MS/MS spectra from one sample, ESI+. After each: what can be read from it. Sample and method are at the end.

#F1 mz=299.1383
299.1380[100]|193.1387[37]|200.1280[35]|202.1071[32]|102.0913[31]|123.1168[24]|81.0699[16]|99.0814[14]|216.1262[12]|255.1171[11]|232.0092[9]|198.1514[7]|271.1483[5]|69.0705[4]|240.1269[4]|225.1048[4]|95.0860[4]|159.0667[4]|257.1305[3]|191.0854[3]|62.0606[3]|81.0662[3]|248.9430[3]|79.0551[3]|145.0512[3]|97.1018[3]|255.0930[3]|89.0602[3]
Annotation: Best ion formula, uncertain: C17H19N2O3+. A better scan would help confirm this. Retention 135 s.

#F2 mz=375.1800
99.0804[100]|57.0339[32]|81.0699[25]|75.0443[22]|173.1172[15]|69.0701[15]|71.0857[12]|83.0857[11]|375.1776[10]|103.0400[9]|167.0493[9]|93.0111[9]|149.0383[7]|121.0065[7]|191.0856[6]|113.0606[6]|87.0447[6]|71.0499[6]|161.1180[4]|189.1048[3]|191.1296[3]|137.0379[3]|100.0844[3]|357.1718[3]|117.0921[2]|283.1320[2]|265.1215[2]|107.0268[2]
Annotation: By mass alone: 113.0606 C6H9O2+, 87.0447 C4H7O2+, 83.0857 C6H11+, 81.0699 C6H9+, 75.0443 C3H7O2+, 71.0857 C5H11+, 71.0499 C4H7O+, 69.0701 C5H9+, 57.0339 C3H5O+. Retention 136 s.

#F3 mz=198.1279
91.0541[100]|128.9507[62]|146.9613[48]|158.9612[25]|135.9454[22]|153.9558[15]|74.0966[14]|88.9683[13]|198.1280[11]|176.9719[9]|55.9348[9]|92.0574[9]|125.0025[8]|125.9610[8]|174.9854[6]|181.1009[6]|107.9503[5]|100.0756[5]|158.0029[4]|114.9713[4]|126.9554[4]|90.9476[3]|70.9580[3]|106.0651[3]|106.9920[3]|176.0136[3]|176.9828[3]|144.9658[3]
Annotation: The ion is C14H16N+. Much of the strong signal is not assigned to this ion. Retention 132 s.

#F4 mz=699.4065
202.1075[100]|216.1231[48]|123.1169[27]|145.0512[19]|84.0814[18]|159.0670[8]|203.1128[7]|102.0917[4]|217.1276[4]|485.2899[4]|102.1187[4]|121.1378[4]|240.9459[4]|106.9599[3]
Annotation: By mass alone: 123.1169 C9H15+, 84.0814 C5H10N+. Often a marker: 84.0814 (lysine or pipecolate immonium); isomers are possible. Retention 133 s.

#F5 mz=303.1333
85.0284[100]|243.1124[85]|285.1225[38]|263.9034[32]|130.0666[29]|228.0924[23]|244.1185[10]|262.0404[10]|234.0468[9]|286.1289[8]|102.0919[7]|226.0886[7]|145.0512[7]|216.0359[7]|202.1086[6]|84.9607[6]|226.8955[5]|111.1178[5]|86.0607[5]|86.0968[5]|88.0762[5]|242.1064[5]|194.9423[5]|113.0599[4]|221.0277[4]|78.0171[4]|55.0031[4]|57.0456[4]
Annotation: Neutral losses: H2O to 285.1225, C2H4O2 to 243.1124. Ranked ion formulas (unconfirmed): C16H19N2O4+ (51% of fragment height). The first would be C16H18N2O4 as [M+H]+. If C16H19N2O4+: main product ions: 285.1225 C16H17N2O3+, 243.1124 C14H15N2O2+, 113.0599 C6H9O2+, 111.1178 C8H15+, 102.0919 C5H12NO+, 88.0762 C4H10NO+, 86.0968 C5H12N+, 86.0607 C4H8NO+, 85.0284 C4H5O2+. Retention 133 s.

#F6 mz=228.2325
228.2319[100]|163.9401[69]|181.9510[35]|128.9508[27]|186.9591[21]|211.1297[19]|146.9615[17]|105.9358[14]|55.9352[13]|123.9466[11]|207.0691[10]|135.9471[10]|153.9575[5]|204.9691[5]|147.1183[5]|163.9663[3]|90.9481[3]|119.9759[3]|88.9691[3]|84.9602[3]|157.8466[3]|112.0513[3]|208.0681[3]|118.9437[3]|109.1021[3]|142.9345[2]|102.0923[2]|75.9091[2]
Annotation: Reads as inorganic or metal-containing ion. Retention 135 s.

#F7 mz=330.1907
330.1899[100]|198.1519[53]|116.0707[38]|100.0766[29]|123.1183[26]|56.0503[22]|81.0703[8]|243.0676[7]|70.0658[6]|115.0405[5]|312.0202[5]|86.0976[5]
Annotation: By mass alone: 116.0707 C5H10NO2+, 100.0766 C5H10NO+, 81.0703 C6H9+, 70.0658 C4H8N+, 56.0503 C3H6N+. Retention 132 s.

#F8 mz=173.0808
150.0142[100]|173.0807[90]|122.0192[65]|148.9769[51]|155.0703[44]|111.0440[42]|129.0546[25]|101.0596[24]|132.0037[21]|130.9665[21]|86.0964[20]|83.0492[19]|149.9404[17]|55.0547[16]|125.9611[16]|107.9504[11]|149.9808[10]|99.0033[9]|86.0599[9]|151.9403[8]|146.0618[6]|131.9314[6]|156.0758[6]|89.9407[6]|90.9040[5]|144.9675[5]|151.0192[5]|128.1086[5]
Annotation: Neutral losses: H2O to 155.0703. By mass alone: 55.0547 C4H7+. Retention 134 s.

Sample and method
Sample origin: Homo sapiens
Instrument: Q Exactive
Preparation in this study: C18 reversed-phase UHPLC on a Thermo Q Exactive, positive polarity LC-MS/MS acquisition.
Material: blood plasma
Method: C18 RP-UHPLC, positive mode, Q Exactive
Project: ONR HumanStudy
Keywords: Sleep
